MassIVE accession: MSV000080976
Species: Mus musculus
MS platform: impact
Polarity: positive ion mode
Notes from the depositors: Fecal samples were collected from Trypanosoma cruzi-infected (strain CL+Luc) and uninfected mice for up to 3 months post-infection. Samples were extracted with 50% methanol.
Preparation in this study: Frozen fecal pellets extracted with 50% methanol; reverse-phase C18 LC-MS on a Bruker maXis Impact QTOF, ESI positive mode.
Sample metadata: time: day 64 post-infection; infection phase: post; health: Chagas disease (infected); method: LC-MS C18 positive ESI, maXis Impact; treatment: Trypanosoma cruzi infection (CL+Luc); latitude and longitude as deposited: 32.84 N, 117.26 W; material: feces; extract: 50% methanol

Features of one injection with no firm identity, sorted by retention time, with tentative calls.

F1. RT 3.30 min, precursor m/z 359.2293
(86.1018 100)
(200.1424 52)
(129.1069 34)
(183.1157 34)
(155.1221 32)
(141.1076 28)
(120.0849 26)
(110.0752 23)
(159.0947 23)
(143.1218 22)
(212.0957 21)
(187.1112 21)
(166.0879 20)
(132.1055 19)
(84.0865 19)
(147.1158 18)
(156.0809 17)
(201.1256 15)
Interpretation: Tentative composition C16H31N4O5+. A better scan would help confirm this. Much of the strong signal is not assigned to this ion.

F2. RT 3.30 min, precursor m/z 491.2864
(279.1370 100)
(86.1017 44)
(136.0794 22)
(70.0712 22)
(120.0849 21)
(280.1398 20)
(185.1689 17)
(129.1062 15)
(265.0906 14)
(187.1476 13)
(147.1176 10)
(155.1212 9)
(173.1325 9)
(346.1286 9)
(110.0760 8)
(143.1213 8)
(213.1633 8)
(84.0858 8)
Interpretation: Ion formula C25H39N4O6+; adduct and structure open. A better scan would help confirm this.

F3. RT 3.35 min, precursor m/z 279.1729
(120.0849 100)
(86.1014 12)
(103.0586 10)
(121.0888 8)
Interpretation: Tentative composition C15H23N2O3+. A better scan would help confirm this. Much of the strong signal is not assigned to this ion.

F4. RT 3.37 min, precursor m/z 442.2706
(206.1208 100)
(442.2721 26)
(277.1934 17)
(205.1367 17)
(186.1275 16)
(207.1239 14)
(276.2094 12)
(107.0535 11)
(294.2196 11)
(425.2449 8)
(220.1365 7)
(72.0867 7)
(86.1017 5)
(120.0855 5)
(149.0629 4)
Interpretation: Ion C25H36N3O4+, likely [M+H]+ of C25H35N3O4; structure open. Class: Phenols.
Structure candidates for C25H35N3O4 [M+H]+, most likely first: NCCCCN(CCCNC(=O)CCc1ccc(O)cc1)C(=O)CCc1ccc(O)cc1 (in silico) 0.13 | O=C(CCc1ccc(O)cc1)NCCCCNCCCNC(=O)CCc1ccc(O)cc1 (in silico) 0.05 | none of these 0.82

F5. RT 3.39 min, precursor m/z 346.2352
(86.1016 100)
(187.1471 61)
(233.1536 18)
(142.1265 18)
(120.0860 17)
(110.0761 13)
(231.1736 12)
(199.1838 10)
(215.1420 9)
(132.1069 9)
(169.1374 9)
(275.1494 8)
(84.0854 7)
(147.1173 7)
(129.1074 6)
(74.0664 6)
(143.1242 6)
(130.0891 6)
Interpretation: Ion C16H32N3O5+, likely [M+H]+ of C16H31N3O5; structure open. Much of the strong signal is not assigned to this ion.

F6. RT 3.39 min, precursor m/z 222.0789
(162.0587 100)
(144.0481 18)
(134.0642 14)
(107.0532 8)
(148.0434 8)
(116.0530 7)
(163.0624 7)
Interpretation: Losses from the precursor: C2H4O2 to 162.0587. Ion C8H16NO4S+, likely [M+H]+ of C8H15NO4S; structure open.

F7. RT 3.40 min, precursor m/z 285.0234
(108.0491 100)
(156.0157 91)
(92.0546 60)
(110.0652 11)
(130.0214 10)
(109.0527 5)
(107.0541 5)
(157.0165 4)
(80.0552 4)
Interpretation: Likely Sulfachloropyridazine, Nc1ccc(S(=O)(=O)Nc2ccc(Cl)nn2)cc1 (C10H9ClN4O2S, [M+H]+). Much of the strong signal is not assigned to this ion.

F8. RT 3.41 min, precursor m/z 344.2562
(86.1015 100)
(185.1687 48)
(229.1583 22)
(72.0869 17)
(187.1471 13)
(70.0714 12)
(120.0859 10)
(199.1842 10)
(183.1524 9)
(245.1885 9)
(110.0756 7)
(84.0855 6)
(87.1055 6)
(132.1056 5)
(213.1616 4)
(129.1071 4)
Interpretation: Ion C17H34N3O4+, likely [M+H]+ of C17H33N3O4; structure open. Much of the strong signal is not assigned to this ion.

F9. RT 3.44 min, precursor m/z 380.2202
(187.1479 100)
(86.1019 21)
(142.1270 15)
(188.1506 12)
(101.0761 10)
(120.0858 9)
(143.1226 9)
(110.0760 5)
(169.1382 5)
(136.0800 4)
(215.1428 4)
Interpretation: Tentatively Thr-Ile-Phe, CCC(C)C(NC(=O)C(N)C(C)O)C(=O)NC(Cc1ccccc1)C(=O)O or a related isomer (C19H29N3O5, [M+H]+). Class: Polypeptides. A better scan would help confirm this.
Structure candidates for C19H29N3O5 [M+H]+, most likely first: Thr-Ile-Phe, CCC(C)C(NC(=O)C(N)C(C)O)C(=O)NC(Cc1ccccc1)C(=O)O 0.07 | Ile-Thr-Phe, CCC(C)C(N)C(=O)NC(C(=O)NC(Cc1ccccc1)C(=O)O)C(C)O 0.04 | Leu-Thr-Phe, CC(C)CC(N)C(=O)NC(C(=O)NC(Cc1ccccc1)C(=O)O)C(C)O 0.04 | Thr-Leu-Phe, CC(C)CC(NC(=O)C(N)C(C)O)C(=O)NC(Cc1ccccc1)C(=O)O 0.03 | none of these 0.82

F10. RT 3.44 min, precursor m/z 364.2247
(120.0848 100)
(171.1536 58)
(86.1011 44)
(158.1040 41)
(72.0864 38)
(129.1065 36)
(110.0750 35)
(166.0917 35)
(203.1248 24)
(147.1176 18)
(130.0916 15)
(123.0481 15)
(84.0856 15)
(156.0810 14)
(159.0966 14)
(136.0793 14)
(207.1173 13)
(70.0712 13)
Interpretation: No annotation.

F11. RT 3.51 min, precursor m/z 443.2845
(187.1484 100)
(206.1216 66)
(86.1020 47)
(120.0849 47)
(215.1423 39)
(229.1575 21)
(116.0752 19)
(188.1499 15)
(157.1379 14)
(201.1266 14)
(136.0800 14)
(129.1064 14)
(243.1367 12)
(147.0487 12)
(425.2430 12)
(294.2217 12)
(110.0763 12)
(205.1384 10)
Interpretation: Tentative composition C21H39N4O6+. A better scan would help confirm this.

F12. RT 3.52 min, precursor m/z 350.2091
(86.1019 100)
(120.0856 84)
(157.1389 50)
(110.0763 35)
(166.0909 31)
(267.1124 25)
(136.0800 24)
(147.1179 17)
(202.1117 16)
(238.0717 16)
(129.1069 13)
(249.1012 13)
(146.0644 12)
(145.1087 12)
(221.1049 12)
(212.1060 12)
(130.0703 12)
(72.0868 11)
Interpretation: Ion formula C18H28N3O4+; adduct and structure open. A better scan would help confirm this. Much of the strong signal is not assigned to this ion.

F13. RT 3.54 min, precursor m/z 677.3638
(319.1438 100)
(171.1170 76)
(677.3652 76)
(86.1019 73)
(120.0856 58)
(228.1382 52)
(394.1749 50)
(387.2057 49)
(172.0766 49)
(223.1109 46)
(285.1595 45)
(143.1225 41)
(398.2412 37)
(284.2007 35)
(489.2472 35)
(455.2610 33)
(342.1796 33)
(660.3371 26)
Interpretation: Losses from the precursor: NH3 to 660.3371. Tentative composition C31H49N8O9+.

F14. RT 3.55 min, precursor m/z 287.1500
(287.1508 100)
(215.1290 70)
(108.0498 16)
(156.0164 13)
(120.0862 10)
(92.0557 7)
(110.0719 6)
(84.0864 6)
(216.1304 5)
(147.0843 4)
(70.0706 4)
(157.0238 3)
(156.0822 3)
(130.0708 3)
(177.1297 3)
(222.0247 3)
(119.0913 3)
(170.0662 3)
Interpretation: Ion C12H24NaO6+, likely [M+Na]+ of C12H24O6; structure open. Class: Carboxylic acids and derivatives. A better scan would help confirm this.
Structure candidates for C12H24O6 [M+Na]+, most likely first: 3-[2-[2-(2-propoxyethoxy)ethoxy]ethoxy]propanoic acid, CCCOCCOCCOCCOCCC(=O)O 0.39 | none of these 0.61

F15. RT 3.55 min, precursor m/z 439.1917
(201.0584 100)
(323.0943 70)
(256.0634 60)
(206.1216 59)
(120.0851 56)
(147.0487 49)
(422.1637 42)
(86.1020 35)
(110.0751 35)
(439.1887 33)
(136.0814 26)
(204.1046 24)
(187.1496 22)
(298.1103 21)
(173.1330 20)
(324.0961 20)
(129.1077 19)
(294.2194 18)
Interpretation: Losses from the precursor: NH3 to 422.1637. Tentative composition C24H27N2O6+. A better scan would help confirm this.

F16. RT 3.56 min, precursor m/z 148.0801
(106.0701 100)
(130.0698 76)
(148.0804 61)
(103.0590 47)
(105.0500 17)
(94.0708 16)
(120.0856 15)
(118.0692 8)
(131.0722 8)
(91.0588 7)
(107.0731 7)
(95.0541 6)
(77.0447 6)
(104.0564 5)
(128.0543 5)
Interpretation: Losses from the precursor: H2O to 130.0698, CO to 120.0856, C2H2O to 106.0701, CH3NO to 103.0590. Ion C6H14NOS+, likely [M+H]+ of C6H13NOS; structure open. A better scan would help confirm this.

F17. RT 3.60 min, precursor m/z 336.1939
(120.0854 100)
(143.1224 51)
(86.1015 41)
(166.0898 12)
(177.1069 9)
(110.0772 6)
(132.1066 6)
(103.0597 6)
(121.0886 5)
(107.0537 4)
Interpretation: Ion formula C17H26N3O4+; adduct and structure open. Much of the strong signal is not assigned to this ion.

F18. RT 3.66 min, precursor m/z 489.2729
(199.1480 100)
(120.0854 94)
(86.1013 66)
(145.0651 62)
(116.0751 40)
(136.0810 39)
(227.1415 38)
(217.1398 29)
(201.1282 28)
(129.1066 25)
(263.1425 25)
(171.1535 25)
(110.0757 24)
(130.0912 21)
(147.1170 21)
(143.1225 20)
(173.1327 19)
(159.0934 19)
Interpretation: Tentative composition C25H37N4O6+.

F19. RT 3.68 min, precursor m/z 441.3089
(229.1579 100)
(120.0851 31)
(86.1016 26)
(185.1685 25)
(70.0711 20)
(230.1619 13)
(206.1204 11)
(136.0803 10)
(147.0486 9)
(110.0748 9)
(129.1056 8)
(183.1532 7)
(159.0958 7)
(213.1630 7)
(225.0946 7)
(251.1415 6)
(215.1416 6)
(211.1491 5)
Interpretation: Tentative composition C22H41N4O5+. A better scan would help confirm this.

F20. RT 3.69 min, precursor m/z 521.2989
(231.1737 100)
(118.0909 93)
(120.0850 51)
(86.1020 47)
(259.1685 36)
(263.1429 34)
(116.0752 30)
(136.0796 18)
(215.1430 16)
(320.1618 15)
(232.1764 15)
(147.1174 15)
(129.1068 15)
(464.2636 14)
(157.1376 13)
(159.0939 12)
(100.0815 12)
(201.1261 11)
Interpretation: Tentative composition C26H41N4O7+.

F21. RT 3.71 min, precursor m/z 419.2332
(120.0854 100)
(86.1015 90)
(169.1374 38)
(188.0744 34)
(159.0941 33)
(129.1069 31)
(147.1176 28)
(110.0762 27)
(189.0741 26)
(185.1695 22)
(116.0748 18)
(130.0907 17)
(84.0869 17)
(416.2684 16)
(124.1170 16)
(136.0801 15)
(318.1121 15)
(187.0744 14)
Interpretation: Tentative composition C21H31N4O5+. A better scan would help confirm this. Much of the strong signal is not assigned to this ion.

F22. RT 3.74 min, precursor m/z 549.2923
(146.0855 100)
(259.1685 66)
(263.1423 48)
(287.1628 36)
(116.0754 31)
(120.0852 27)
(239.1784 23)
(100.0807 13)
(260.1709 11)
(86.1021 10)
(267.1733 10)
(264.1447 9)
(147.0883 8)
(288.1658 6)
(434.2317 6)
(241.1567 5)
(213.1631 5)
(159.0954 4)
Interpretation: Tentative composition C27H41N4O8+.

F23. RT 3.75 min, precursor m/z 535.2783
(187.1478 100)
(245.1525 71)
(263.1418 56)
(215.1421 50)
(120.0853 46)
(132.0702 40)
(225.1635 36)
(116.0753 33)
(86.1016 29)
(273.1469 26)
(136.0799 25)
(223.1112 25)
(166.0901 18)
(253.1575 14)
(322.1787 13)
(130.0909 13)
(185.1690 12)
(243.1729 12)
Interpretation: Ion C26H39N4O8+, likely [M+H]+ of C26H38N4O8; structure open. A better scan would help confirm this.

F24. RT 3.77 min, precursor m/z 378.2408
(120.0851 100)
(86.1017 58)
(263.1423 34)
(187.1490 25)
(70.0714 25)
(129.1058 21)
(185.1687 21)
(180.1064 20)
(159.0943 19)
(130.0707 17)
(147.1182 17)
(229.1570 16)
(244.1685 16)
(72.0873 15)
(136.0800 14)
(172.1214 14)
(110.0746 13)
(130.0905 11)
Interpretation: Tentative composition C20H32N3O4+. Much of the strong signal is not assigned to this ion.

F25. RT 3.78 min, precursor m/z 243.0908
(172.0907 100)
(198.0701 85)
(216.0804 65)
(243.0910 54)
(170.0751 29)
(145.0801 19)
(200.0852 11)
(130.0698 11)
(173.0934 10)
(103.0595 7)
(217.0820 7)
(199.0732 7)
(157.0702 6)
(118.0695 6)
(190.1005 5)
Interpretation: Losses from the precursor: HCN to 216.0804, HNCO to 200.0852, CH3NO to 198.0701. Tentative composition C12H11N4O2+. A better scan would help confirm this. Much of the strong signal is not assigned to this ion.
